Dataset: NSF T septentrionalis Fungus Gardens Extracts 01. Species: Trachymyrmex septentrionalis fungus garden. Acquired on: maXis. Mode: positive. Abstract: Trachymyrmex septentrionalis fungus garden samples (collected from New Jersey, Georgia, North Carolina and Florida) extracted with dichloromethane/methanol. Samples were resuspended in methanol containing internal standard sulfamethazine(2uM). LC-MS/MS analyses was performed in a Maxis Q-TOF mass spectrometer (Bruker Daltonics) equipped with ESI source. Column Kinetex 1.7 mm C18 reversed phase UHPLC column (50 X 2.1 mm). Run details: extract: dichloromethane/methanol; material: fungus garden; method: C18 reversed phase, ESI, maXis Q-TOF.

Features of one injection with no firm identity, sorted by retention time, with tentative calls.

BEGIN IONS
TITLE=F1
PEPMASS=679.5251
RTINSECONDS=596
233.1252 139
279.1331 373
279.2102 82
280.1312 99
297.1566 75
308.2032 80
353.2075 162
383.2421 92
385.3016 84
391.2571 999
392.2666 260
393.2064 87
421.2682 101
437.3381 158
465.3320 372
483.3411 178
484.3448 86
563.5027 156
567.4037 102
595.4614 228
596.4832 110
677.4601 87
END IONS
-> Ranked ion formulas (unconfirmed): C39H71N2O7+ 0.14.

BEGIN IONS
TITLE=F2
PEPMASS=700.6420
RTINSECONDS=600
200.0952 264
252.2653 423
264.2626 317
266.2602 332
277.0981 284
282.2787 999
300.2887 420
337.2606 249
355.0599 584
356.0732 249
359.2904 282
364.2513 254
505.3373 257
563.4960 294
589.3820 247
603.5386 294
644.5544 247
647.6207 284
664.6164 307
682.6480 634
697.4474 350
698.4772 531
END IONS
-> Ion formula C42H86NO6+; adduct and structure open. This scan alone may not settle the call.

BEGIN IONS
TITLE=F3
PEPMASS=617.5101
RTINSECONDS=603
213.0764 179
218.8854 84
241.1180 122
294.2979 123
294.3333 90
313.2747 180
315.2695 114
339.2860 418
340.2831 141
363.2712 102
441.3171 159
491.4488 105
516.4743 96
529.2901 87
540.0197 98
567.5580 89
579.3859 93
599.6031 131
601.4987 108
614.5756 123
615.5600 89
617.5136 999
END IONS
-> Ion formula C37H70NaO5+; adduct and structure open. Another ion of the same compound would help confirm this.

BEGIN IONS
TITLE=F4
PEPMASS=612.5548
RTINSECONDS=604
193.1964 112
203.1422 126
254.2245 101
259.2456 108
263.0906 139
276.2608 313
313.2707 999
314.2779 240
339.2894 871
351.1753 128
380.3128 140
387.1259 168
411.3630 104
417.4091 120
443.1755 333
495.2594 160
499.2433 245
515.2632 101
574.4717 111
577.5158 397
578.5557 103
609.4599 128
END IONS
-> Ion formula C37H74NO5+; adduct and structure open.

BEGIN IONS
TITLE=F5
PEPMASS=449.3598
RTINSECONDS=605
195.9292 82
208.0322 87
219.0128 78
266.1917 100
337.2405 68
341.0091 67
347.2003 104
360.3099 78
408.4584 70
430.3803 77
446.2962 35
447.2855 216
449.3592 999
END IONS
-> Ion formula probably C26H50NaO4+. Another ion of the same compound would help confirm this.

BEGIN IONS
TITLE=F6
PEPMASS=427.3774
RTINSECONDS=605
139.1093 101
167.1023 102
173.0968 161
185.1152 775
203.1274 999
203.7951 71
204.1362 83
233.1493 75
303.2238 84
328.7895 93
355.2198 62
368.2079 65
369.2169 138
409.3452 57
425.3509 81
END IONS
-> Ion C26H51O4+, likely [M+H]+ of C26H50O4; structure open.

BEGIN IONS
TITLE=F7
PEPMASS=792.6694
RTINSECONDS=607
238.9512 55
247.2378 54
263.2363 58 C18H31O+
265.2557 69
266.2572 67
306.2465 51
337.2747 139 C21H37O3+
339.3101 61
377.1697 61
491.3622 58
493.3864 999 C30H53O5+
494.3942 203 C30H54O5+•
495.3919 99
577.5118 54
599.5114 62
603.5296 323
604.5321 116
605.5525 68 C39H73O4+ loss of C9H17NO3
617.5174 157
620.4128 56
789.5317 183
790.5161 129
END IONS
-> Ion formula probably C48H90NO7+.

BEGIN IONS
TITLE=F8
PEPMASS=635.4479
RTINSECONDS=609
195.0619 15 C8H12NaO4+
199.1653 14
223.0584 28 C9H12NaO5+
241.0725 15
299.1439 14
339.2866 42 C19H40NaO3+
340.2882 17
385.3318 19 C23H45O4+
411.2026 19
477.3218 13
521.3093 49 C27H46NaO8+ loss of C8H18
522.3039 14
523.3218 202 C27H48NaO8+ loss of C8H16
524.3188 18
525.3423 16
579.3794 17
603.5475 19
632.6040 19
633.3271 18
633.4341 258
633.5081 23
635.4489 999 C35H64NaO8+ precursor
END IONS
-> Ion formula probably C35H64NaO8+. Another ion of the same compound would help confirm this. (p = 0.78)

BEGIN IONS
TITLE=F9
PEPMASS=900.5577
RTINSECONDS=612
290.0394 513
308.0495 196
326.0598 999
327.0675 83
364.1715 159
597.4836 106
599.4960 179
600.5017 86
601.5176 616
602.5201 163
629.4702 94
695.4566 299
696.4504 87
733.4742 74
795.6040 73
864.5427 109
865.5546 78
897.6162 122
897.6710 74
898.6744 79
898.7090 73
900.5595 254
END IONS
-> Ion formula C45H84NNaO13P+; adduct and structure open.

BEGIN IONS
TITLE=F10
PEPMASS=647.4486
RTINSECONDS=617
184.0676 50
193.0485 132 C10H9O4+
211.0562 214
213.0721 124 C8H14NaO5+
229.0681 432 C8H14NaO6+
254.0771 52
263.1304 85
279.1960 67 C17H27O3+
304.1531 69
350.1635 120
364.3527 84
406.2227 79
423.1996 103 C20H32NaO8+
475.3048 110 C26H44NaO6+ loss of C10H20O2
490.3655 61 C30H50O5+•
535.3242 256 C28H48NaO8+ loss of C8H16
536.3291 81
536.3558 84
537.3325 63
587.4207 138
588.4426 106
647.4490 999 C36H64NaO8+ precursor
END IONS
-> Ion formula probably C36H64NaO8+. This scan alone may not settle the call. (p = 0.71)

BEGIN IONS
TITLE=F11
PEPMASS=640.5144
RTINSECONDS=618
181.0462 157
184.0614 331
199.1429 176
202.0714 953 C8H12NO5+
203.0818 228
207.0667 230
209.0233 189
211.0634 313
213.0773 999 C13H11NO2+•
235.0651 401
268.1927 298
269.1927 245
286.1979 177
296.1849 558 C16H26NO4+
297.1864 271
314.1974 844 C16H28NO5+
315.1992 340
352.2471 158 C20H34NO4+
398.3256 477 C23H44NO4+
426.3206 449 C24H44NO5+
427.3330 185
444.3305 221 C24H46NO6+ loss of C13H24O
END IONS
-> Ion C37H70NO7+, likely [M+H]+ of C37H69NO7; structure open. (p = 0.88)

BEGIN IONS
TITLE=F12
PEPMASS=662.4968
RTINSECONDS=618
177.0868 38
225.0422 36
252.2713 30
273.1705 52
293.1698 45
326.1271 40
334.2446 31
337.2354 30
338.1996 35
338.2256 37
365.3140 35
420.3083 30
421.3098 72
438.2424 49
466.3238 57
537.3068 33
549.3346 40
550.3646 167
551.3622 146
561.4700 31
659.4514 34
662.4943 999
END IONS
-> Ion formula probably C37H69NNaO7+. Another ion of the same compound would help confirm this.

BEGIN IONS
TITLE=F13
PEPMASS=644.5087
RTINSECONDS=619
168.0751 22
185.0748 27
193.0469 126
194.0500 26
195.0652 88 C10H11O4+
211.0586 193
213.0756 999 C10H13O5+
214.0784 60
229.0732 23
231.0861 32
235.0617 24
364.3565 23
423.1950 21
535.3223 119
536.3281 32
641.5703 22
END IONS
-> Ion formula probably C36H70NO8+. This scan alone may not settle the call. (p = 0.69)

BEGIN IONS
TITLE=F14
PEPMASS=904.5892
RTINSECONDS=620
206.0225 64
220.0371 84 C7H11NO5P+
277.2142 80
280.2369 57
290.0406 111
305.9763 91
308.0522 49 C10H15NO8P+
313.2731 77 C19H37O3+
326.0597 181
415.2223 126 C21H36O6P+
433.2511 55
589.4736 81 C37H66O3P+
601.5182 999 C39H69O4+
602.5244 438
603.5269 151
629.4835 63
695.4598 50
696.4569 92
864.5308 50
901.6547 65
901.6955 68
902.5508 73
END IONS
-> Ion formula probably C47H87NO13P+. (p = 0.73)

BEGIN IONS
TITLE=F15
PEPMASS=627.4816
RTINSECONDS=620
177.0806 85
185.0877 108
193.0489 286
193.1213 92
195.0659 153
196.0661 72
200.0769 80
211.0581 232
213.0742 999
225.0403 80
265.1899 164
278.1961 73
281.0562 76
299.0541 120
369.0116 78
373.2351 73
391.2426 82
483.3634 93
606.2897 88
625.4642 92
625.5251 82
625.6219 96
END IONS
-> Ion formula probably C36H67O8+. Another ion of the same compound would help confirm this.
